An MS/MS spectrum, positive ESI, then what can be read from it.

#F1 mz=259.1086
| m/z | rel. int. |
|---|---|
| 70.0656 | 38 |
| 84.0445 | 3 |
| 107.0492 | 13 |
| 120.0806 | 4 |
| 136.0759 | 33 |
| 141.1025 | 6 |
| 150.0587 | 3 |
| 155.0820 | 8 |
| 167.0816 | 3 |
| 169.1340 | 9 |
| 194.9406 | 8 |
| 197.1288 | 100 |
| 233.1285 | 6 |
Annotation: Ion formula probably C14H15N2O3+. Much of the strong signal is not assigned to this ion. Retention 120 s.

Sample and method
Organism or sample type: Bacteroides vulgatus
Acquired on: Q Exactive
Study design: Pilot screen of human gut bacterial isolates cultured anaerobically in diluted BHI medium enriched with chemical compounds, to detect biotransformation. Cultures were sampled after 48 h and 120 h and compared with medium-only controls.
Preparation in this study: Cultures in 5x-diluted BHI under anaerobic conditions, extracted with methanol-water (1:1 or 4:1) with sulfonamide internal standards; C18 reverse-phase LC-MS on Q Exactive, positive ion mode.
Setting: anaerobic culture
Medium: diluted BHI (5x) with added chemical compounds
Extract: methanol-water (1:1)
Time: 120 h
Method: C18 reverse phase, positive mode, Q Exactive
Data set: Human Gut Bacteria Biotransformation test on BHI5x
